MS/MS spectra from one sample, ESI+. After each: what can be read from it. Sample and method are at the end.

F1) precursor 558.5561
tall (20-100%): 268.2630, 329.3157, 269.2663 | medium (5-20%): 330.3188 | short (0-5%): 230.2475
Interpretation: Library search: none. Ranked ion formulas (unconfirmed): C33H72N3O3+, score 0.21. Eluted at 4.9 min.

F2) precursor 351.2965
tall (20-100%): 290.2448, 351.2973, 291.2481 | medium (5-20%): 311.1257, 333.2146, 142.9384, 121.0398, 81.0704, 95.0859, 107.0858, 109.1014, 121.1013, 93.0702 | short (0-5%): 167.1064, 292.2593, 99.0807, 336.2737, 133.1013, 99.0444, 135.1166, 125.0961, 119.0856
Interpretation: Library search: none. No confident formula. Small ions: 121.1013 C9H13+, 109.1014 C8H13+, 107.0858 C8H11+, 95.0859 C7H11+, 93.0702 C7H9+, 81.0704 C6H9+. Eluted at 4.9 min.

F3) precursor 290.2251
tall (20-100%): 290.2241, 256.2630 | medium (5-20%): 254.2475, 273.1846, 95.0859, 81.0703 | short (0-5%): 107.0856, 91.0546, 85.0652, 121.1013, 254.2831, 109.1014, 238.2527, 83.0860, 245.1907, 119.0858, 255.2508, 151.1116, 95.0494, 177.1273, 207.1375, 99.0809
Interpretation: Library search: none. No confident formula. Small ions: 95.0859 C7H11+, 81.0703 C6H9+. Eluted at 5.0 min.

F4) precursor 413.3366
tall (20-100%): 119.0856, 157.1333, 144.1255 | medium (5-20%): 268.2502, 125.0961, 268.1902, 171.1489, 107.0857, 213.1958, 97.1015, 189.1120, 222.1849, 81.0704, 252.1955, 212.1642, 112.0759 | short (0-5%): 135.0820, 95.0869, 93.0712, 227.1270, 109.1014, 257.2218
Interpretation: Likely formula C23H44N2O4 ([M+H]+, ion C23H45N2O4+). A better scan would help confirm this. (p = 0.85). Eluted at 5.0 min.

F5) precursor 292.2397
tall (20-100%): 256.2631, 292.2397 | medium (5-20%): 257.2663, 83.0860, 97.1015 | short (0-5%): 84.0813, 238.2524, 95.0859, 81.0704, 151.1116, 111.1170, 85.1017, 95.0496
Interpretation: Tentative composition C17H35KN+. This ion alone may not settle the call. Some main peaks are unassigned, so the spectrum may be mixed. Eluted at 5.1 min.

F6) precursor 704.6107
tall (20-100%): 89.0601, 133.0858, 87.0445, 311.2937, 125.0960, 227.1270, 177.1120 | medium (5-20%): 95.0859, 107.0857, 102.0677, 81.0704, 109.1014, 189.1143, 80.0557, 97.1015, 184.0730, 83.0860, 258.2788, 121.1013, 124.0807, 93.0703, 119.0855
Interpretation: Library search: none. No confident formula. Small ions: 133.0858 C6H13O3+, 125.0960 C8H13O+, 109.1014 C8H13+, 107.0857 C8H11+, 95.0859 C7H11+, 89.0601 C4H9O2+, 87.0445 C4H7O2+, 81.0704 C6H9+. Possible markers: 133.0858 (polyethylene glycol unit), 89.0601 (polyethylene glycol unit). Eluted at 5.2 min.

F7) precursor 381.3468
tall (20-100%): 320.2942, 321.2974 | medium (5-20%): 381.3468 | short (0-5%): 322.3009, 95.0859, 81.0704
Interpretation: [M+H]+ of C23H44N2O2; a weak lead is CCCCCC=CCC=CCCCCCCCC(=O)NCCC[N+](C)(C)[O-] or something close to it. (p = 0.66). Eluted at 5.2 min.
Chance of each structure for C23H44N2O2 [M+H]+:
  0.66 CCCCCC=CCC=CCCCCCCCC(=O)NCCC[N+](C)(C)[O-]
  0.34 not listed

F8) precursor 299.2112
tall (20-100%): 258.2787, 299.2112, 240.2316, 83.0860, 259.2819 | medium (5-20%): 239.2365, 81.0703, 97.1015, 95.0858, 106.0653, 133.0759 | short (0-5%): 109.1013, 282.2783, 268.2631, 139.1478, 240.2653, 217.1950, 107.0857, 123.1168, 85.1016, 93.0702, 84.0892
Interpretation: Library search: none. No confident formula. Small ions: 133.0759 C8H9N2+, 106.0653 C7H8N+, 97.1015 C7H13+, 95.0858 C7H11+, 83.0860 C6H11+, 81.0703 C6H9+. Eluted at 5.2 min.

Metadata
Listed for the study as a whole: Homo sapiens, environmental samples
Mass spectrometer: Orbitrap (Q-Exactive)
Study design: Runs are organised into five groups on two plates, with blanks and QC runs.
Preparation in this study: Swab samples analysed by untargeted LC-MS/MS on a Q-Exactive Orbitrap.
Material: swab
